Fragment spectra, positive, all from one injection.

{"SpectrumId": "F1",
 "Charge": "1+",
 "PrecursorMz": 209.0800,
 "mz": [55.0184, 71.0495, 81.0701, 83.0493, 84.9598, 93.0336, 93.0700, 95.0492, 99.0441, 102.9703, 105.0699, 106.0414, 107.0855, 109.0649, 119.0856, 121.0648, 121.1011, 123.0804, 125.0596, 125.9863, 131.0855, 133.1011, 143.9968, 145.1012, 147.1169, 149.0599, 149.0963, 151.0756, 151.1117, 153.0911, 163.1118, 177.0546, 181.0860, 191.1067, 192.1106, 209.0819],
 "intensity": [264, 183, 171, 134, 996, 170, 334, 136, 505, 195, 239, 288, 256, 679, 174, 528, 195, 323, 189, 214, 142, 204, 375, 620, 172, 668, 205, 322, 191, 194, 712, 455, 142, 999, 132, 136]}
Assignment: The ion is C11H13O4+. Confidence 1.00. RT = 145 s.
Peak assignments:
209.0819: C11H13O4+ (precursor)
181.0860: C10H13O3+ (CO lost)
177.0546: C10H9O3+ (CH4O lost)
153.0911: C9H13O2+ (C2O2 lost)
151.0756: C9H11O2+ (C2H2O2 lost)
149.0599: C9H9O2+ (C2H4O2 lost)
131.0855: C10H11+ (CH2O4 lost)
125.0596: C7H9O2+ (C4H4O2 lost)
123.0804: C8H11O+ (C3H2O3 lost)
121.1011: C9H13+ (C2O4 lost)
121.0648: C8H9O+ (C3H4O3 lost)
119.0856: C9H11+ (C2H2O4 lost)
109.0649: C7H9O+
107.0855: C8H11+
106.0414: C7H6O+•
105.0699: C8H9+
99.0441: C5H7O2+
95.0492: C6H7O+
93.0700: C7H9+
93.0336: C6H5O+
83.0493: C5H7O+
81.0701: C6H9+
71.0495: C4H7O+
55.0184: C3H3O+

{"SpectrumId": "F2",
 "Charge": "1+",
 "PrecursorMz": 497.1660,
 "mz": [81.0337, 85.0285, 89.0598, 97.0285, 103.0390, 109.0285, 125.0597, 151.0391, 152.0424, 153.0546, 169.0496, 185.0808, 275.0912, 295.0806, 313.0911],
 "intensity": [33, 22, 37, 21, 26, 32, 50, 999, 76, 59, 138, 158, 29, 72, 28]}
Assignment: [M+H]+ of C23H28O12; a weak lead is COc1cc(C(=O)OCC2OC(Oc3cc(OC)c(OC)c(OC)c3)C(O)C(O)C2O)ccc1O or something close to it. Confidence 0.53. RT = 145 s.
Peak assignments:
295.0806: C14H15O7+
185.0808: C9H13O4+
169.0496: C8H9O4+
153.0546: C8H9O3+
151.0391: C8H7O3+
125.0597: C7H9O2+
Ranked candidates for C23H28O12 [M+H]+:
COc1cc(C(=O)OCC2OC(Oc3cc(OC)c(OC)c(OC)c3)C(O)C(O)C2O)ccc1O, p=53%
not listed, p=47%

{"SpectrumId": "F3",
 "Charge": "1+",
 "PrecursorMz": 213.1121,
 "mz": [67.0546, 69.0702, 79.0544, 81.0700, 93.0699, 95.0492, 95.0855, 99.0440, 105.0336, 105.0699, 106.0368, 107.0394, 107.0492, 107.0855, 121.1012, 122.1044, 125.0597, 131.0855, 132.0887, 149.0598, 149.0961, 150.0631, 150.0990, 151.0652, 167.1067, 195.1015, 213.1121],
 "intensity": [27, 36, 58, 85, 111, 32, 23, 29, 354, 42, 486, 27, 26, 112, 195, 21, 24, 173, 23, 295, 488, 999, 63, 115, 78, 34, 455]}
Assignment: Likely formula C11H16O4 ([M+H]+, ion C11H17O4+). Confidence 0.82. RT = 145 s.
Peak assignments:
213.1121: C11H17O4+ (precursor)
167.1067: C10H15O2+ (CH2O2 lost)
149.0961: C10H13O+ (CH2O2 + H2O lost)
149.0598: C9H9O2+ (C2H8O2 lost)
131.0855: C10H11+ (CH6O4 lost)
121.1012: C9H13+ (C2H4O4 lost)
107.0855: C8H11+
105.0699: C8H9+
105.0336: C7H5O+
93.0699: C7H9+
81.0700: C6H9+
79.0544: C6H7+

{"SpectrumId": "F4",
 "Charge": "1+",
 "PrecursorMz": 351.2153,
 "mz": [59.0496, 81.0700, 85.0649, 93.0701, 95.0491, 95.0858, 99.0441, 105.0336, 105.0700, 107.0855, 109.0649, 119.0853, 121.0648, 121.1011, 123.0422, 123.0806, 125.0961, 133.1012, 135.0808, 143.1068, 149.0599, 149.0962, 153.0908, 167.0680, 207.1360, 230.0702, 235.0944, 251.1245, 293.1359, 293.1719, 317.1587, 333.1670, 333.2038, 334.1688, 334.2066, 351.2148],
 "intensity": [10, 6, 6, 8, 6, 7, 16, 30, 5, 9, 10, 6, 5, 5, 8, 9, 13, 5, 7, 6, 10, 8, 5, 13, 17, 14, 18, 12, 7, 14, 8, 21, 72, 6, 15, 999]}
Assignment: Likely formula C18H32O5 ([M+Na]+, ion C18H32NaO5+). Confidence 0.74. RT = 146 s.
Peak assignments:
351.2148: C18H32NaO5+ (precursor)
333.2038: C18H30NaO4+ (H2O lost)
293.1719: C15H26NaO4+ (C3H6O lost)
293.1359: C14H22NaO5+ (C4H10 lost)
251.1245: C12H20NaO4+
235.0944: C11H16NaO4+
207.1360: C11H20NaO2+
167.0680: C7H12NaO3+
153.0908: C9H13O2+
149.0962: C10H13O+
149.0599: C9H9O2+
143.1068: C8H15O2+
135.0808: C9H11O+
133.1012: C10H13+
125.0961: C8H13O+
123.0806: C8H11O+
123.0422: C5H8NaO2+
121.1011: C9H13+
121.0648: C8H9O+
119.0853: C9H11+
109.0649: C7H9O+
107.0855: C8H11+
105.0700: C8H9+
105.0336: C7H5O+
99.0441: C5H7O2+
95.0858: C7H11+
95.0491: C6H7O+
93.0701: C7H9+
85.0649: C5H9O+
81.0700: C6H9+
59.0496: C3H7O+

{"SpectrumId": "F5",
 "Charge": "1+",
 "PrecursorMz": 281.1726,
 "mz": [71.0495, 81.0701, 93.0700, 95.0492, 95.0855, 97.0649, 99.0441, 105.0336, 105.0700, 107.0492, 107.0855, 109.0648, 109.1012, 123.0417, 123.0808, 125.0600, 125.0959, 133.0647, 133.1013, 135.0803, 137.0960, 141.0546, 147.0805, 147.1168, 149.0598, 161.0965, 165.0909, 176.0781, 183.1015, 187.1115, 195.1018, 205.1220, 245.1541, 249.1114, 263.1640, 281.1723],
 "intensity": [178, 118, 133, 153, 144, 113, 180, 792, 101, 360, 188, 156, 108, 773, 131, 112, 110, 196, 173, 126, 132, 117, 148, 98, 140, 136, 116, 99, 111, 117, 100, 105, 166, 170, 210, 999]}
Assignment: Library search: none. Ranked ion formulas (unconfirmed): C14H26NaO4+ (86% of fragment height). By mass alone: 109.1012 C8H13+, 95.0855 C7H11+, 81.0701 C6H9+, 71.0495 C4H7O+. RT = 146 s

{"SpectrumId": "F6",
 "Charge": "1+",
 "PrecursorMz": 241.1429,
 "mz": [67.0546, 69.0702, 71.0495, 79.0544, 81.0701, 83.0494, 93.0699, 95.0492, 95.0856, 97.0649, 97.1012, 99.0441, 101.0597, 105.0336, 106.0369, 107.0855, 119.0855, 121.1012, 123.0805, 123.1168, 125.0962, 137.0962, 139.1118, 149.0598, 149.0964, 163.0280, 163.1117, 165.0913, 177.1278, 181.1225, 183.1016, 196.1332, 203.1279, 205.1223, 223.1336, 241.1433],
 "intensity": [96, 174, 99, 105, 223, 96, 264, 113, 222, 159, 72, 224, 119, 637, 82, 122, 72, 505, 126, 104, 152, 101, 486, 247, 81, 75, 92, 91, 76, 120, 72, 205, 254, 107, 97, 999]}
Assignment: The ion is C13H21O4+. This scan alone may not settle the call. Confidence 0.97. RT = 147 s.
Peak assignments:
241.1433: C13H21O4+ (precursor)
223.1336: C13H19O3+ (H2O lost)
205.1223: C13H17O2+ (2 H2O lost)
203.1279: C10H19O4+ (C3H2 lost)
183.1016: C10H15O3+ (C3H6O lost)
181.1225: C11H17O2+ (C2H4O2 lost)
177.1278: C12H17O+ (CH2O2 + H2O lost)
165.0913: C10H13O2+ (C3H8O2 lost)
163.1117: C11H15O+ (C2H6O3 lost)
149.0964: C10H13O+ (C3H8O3 lost)
139.1118: C9H15O+
137.0962: C9H13O+
125.0962: C8H13O+
123.1168: C9H15+
123.0805: C8H11O+
121.1012: C9H13+
119.0855: C9H11+
107.0855: C8H11+
105.0336: C7H5O+
101.0597: C5H9O2+
99.0441: C5H7O2+
97.1012: C7H13+
97.0649: C6H9O+
95.0856: C7H11+
95.0492: C6H7O+
93.0699: C7H9+
83.0494: C5H7O+
81.0701: C6H9+
79.0544: C6H7+
71.0495: C4H7O+
69.0702: C5H9+
67.0546: C5H7+
Ranked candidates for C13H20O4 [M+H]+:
tridecane-2,5,8,11-tetrone, CCC(=O)CCC(=O)CCC(=O)CCC(C)=O, p=9%
tridecane-2,5,8,12-tetrone, CC(=O)CCCC(=O)CCC(=O)CCC(C)=O, p=5%
tridecane-2,5,9,12-tetrone, CC(=O)CCC(=O)CCCC(=O)CCC(C)=O, p=5%
not listed, p=81%

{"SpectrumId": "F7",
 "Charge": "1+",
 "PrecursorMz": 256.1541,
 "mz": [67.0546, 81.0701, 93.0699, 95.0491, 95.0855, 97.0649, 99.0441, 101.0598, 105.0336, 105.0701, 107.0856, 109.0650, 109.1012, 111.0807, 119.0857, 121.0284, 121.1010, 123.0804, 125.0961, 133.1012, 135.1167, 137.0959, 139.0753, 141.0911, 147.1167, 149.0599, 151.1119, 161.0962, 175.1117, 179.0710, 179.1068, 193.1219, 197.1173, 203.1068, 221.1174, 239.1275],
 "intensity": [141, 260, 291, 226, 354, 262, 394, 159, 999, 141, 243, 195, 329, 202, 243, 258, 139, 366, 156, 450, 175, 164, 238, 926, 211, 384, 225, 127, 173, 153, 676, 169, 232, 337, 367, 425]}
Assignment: Likely formula C13H18O4 ([M+NH4]+, ion C13H22NO4+). Confidence 0.88. RT = 147 s.
Peak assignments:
239.1275: C13H19O4+ (NH3 lost)
221.1174: C13H17O3+ (H2O + NH3 lost)
203.1068: C13H15O2+ (2 H2O + NH3 lost)
197.1173: C11H17O3+ (C2H5NO lost)
193.1219: C12H17O2+ (CH5NO2 lost)
179.1068: C11H15O2+ (C2H7NO2 lost)
179.0710: C10H11O3+ (C3H11NO lost)
175.1117: C12H15O+ (CH7NO3 lost)
161.0962: C11H13O+ (C2H9NO3 lost)
151.1119: C10H15O+
147.1167: C11H15+
141.0911: C8H13O2+
139.0753: C8H11O2+
137.0959: C9H13O+
135.1167: C10H15+
133.1012: C10H13+
125.0961: C8H13O+
123.0804: C8H11O+
121.1010: C9H13+
121.0284: C7H5O2+
119.0857: C9H11+
111.0807: C7H11O+
109.1012: C8H13+
109.0650: C7H9O+
107.0856: C8H11+
105.0701: C8H9+
105.0336: C7H5O+
101.0598: C5H9O2+
99.0441: C5H7O2+
97.0649: C6H9O+
95.0855: C7H11+
95.0491: C6H7O+
93.0699: C7H9+
81.0701: C6H9+
67.0546: C5H7+

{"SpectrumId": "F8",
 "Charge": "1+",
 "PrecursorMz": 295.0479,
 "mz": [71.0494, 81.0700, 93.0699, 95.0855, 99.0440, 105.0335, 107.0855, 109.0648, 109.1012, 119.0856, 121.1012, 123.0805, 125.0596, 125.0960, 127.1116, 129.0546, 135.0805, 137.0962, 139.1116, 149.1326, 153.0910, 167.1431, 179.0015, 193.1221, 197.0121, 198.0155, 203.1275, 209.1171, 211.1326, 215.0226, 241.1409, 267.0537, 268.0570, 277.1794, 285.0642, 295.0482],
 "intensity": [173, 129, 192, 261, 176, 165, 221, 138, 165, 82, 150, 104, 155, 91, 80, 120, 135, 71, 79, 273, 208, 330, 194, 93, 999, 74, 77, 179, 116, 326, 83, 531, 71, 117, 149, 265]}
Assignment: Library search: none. Formula: undetermined. Precursor loses CO to 267.0537. By mass alone: 119.0856 C9H11+, 109.1012 C8H13+, 107.0855 C8H11+, 95.0855 C7H11+, 93.0699 C7H9+, 81.0700 C6H9+, 71.0494 C4H7O+. RT = 148 s

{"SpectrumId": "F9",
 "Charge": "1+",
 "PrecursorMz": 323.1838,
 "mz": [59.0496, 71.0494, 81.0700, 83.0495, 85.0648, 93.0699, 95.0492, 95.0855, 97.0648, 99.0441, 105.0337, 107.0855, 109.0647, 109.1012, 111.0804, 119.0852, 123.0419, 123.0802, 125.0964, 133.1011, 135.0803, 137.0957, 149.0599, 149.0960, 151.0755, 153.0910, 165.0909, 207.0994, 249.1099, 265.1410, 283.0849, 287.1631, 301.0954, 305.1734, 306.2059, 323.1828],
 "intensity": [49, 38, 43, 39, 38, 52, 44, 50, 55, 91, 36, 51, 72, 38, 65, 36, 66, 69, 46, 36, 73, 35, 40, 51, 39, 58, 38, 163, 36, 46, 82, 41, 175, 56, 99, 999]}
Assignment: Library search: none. Formula: undetermined. Precursor loses H2O to 305.1734, 2 H2O to 287.1631. By mass alone: 133.1011 C10H13+, 119.0852 C9H11+, 109.1012 C8H13+, 107.0855 C8H11+, 95.0855 C7H11+, 93.0699 C7H9+, 83.0495 C5H7O+, 81.0700 C6H9+, 59.0496 C3H7O+. RT = 149 s

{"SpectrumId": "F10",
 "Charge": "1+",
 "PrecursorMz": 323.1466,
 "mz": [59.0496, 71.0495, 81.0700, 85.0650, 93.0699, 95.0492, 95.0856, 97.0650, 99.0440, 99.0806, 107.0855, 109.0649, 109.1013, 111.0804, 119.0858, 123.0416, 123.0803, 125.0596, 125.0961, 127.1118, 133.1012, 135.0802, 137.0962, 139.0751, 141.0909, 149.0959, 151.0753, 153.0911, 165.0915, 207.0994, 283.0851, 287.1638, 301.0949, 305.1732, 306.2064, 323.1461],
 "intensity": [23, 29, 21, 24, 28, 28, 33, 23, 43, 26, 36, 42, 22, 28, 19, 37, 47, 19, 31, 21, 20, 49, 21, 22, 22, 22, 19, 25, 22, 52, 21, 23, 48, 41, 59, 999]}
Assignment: Likely formula C15H24O6 ([M+Na]+, ion C15H24NaO6+). Confidence 0.80. RT = 149 s.
Peak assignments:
323.1461: C15H24NaO6+ (precursor)
207.0994: C10H16NaO3+
165.0915: C10H13O2+
153.0911: C9H13O2+
151.0753: C9H11O2+
149.0959: C10H13O+
141.0909: C8H13O2+
139.0751: C8H11O2+
137.0962: C9H13O+
135.0802: C9H11O+
133.1012: C10H13+
127.1118: C8H15O+
125.0961: C8H13O+
125.0596: C7H9O2+
123.0803: C8H11O+
123.0416: C5H8NaO2+
119.0858: C9H11+
111.0804: C7H11O+
109.1013: C8H13+
109.0649: C7H9O+
107.0855: C8H11+
99.0806: C6H11O+
99.0440: C5H7O2+
97.0650: C6H9O+
95.0856: C7H11+
95.0492: C6H7O+
93.0699: C7H9+
85.0650: C5H9O+
81.0700: C6H9+
71.0495: C4H7O+
59.0496: C3H7O+

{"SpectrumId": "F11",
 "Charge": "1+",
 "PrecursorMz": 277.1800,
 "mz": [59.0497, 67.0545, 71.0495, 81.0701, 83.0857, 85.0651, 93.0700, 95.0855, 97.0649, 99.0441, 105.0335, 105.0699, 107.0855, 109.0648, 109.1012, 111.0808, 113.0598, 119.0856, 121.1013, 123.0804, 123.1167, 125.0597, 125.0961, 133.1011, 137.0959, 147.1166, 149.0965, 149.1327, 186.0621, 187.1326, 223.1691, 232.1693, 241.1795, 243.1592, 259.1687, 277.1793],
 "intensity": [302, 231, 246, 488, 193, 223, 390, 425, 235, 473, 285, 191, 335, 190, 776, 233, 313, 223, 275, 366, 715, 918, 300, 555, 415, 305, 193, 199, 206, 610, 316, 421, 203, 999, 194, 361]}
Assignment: The ion is C17H25O3+. Confidence 1.00. RT = 150 s.
Peak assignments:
277.1793: C17H25O3+ (precursor)
259.1687: C17H23O2+ (H2O lost)
223.1691: C14H23O2+ (C3H2O lost)
187.1326: C10H19O3+ (C7H6 lost)
149.1327: C11H17+
149.0965: C10H13O+
147.1166: C11H15+
137.0959: C9H13O+
133.1011: C10H13+
125.0961: C8H13O+
125.0597: C7H9O2+
123.1167: C9H15+
123.0804: C8H11O+
121.1013: C9H13+
119.0856: C9H11+
113.0598: C6H9O2+
111.0808: C7H11O+
109.1012: C8H13+
109.0648: C7H9O+
107.0855: C8H11+
105.0699: C8H9+
105.0335: C7H5O+
99.0441: C5H7O2+
97.0649: C6H9O+
95.0855: C7H11+
93.0700: C7H9+
85.0651: C5H9O+
83.0857: C6H11+
81.0701: C6H9+
71.0495: C4H7O+
67.0545: C5H7+
59.0497: C3H7O+

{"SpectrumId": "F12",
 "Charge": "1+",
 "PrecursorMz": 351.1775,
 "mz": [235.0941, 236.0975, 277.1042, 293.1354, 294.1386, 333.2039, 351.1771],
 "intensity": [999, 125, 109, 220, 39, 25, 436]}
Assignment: Likely formula C17H28O6 ([M+Na]+, ion C17H28NaO6+). Confidence 0.89. RT = 150 s.
Peak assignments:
351.1771: C17H28NaO6+ (precursor)
293.1354: C14H22NaO5+ (C3H6O lost)
277.1042: C13H18NaO5+ (C4H10O lost)
235.0941: C11H16NaO4+

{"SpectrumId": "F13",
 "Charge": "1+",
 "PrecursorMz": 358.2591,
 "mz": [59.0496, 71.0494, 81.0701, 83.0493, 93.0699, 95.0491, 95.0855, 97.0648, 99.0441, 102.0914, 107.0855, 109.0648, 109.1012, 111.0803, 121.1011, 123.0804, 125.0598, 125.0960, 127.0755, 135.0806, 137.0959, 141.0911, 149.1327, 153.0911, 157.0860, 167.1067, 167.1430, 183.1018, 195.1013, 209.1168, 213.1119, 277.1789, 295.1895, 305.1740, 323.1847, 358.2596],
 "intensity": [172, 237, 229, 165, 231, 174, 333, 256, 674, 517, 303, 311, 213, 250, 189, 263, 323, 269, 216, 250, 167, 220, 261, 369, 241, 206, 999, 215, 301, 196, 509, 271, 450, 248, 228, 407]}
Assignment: Best ion formula, uncertain: C19H36NO5+. Confidence 0.56. RT = 151 s.
Peak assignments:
358.2596: C19H36NO5+ (precursor)
295.1895: C17H27O4+ (C2H9NO lost)
277.1789: C17H25O3+ (C2H11NO2 lost)
213.1119: C11H17O4+
195.1013: C11H15O3+
183.1018: C10H15O3+
167.1430: C11H19O+
167.1067: C10H15O2+
157.0860: C8H13O3+
153.0911: C9H13O2+
149.1327: C11H17+
141.0911: C8H13O2+
137.0959: C9H13O+
135.0806: C9H11O+
127.0755: C7H11O2+
125.0960: C8H13O+
125.0598: C7H9O2+
123.0804: C8H11O+
121.1011: C9H13+
111.0803: C7H11O+
109.1012: C8H13+
109.0648: C7H9O+
107.0855: C8H11+
102.0914: C5H12NO+
99.0441: C5H7O2+
97.0648: C6H9O+
95.0855: C7H11+
95.0491: C6H7O+
93.0699: C7H9+
83.0493: C5H7O+
81.0701: C6H9+
71.0494: C4H7O+
59.0496: C3H7O+

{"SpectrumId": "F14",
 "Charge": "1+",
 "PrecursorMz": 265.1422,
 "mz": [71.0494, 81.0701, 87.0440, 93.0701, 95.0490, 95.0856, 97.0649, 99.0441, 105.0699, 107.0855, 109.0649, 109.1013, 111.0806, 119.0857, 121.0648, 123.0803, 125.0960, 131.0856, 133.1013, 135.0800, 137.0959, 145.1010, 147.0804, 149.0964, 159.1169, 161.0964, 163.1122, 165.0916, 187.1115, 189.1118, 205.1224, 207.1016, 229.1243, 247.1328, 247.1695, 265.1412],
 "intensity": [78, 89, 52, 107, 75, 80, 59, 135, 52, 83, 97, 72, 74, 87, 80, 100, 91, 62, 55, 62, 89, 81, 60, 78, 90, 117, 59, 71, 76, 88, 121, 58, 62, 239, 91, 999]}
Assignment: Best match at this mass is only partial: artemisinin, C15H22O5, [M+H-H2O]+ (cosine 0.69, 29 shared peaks). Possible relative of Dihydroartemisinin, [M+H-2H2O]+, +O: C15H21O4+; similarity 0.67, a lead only. Ranked ion formulas (unconfirmed): C15H21O4+ (95% of fragment height). Under C15H21O4+: peaks explained: 247.1328 C15H19O3+, 207.1016 C12H15O3+, 205.1224 C13H17O2+, 189.1118 C9H17O4+, 187.1115 C13H15O+, 165.0916 C10H13O2+, 163.1122 C11H15O+, 161.0964 C11H13O+, 159.1169 C12H15+, 149.0964 C10H13O+, 147.0804 C10H11O+, 145.1010 C11H13+, 137.0959 C9H13O+, 135.0800 C9H11O+, 133.1013 C10H13+, 131.0856 C10H11+, 125.0960 C8H13O+, 123.0803 C8H11O+, 121.0648 C8H9O+, 119.0857 C9H11+, 111.0806 C7H11O+, 109.1013 C8H13+, 109.0649 C7H9O+, 107.0855 C8H11+, 105.0699 C8H9+, 99.0441 C5H7O2+, 97.0649 C6H9O+, 95.0856 C7H11+, 95.0490 C6H7O+, 93.0701 C7H9+, 87.0440 C4H7O2+, 81.0701 C6H9+, 71.0494 C4H7O+. Precursor loses H2O to 247.1328, C2H4O2 to 205.1224. RT = 151 s

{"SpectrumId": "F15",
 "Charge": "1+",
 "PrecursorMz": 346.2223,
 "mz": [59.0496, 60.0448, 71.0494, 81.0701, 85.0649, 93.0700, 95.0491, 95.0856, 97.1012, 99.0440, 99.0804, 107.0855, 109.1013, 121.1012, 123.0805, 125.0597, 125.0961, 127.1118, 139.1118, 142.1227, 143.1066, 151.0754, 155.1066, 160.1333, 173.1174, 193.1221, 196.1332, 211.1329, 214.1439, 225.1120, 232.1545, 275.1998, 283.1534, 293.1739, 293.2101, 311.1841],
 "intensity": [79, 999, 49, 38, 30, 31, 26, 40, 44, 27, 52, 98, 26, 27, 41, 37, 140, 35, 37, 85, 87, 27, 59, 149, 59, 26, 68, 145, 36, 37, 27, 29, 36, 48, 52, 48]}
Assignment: Best ion formula, uncertain: C17H32NO6+. This scan alone may not settle the call. Confidence 0.80. RT = 152 s.
Peak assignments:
311.1841: C17H27O5+ (H2O + NH3 lost)
293.1739: C17H25O4+ (2 H2O + NH3 lost)
211.1329: C12H19O3+
196.1332: C11H18NO2+
173.1174: C9H17O3+
160.1333: C8H18NO2+
155.1066: C9H15O2+
143.1066: C8H15O2+
125.0961: C8H13O+
123.0805: C8H11O+
107.0855: C8H11+
99.0804: C6H11O+
97.1012: C7H13+
71.0494: C4H7O+
59.0496: C3H7O+

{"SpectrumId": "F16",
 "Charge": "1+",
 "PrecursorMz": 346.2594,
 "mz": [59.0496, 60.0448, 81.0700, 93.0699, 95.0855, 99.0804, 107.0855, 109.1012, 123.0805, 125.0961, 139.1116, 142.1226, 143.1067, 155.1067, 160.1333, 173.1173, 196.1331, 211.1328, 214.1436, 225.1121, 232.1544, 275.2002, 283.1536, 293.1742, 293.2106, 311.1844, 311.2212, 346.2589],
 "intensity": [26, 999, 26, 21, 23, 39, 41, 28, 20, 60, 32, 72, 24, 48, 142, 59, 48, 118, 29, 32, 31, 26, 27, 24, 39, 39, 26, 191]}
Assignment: Best ion formula, uncertain: C18H36NO5+. This scan alone may not settle the call. Confidence 0.76. RT = 153 s.
Peak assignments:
346.2589: C18H36NO5+ (precursor)
173.1173: C9H17O3+
160.1333: C8H18NO2+
155.1067: C9H15O2+
125.0961: C8H13O+
107.0855: C8H11+

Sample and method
Organism: Homo sapiens
Instrument: Q Exactive
Time: day 4
Material: arm skin swab
Method: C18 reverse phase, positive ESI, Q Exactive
Extract: ethanol-water (9:1)
Repository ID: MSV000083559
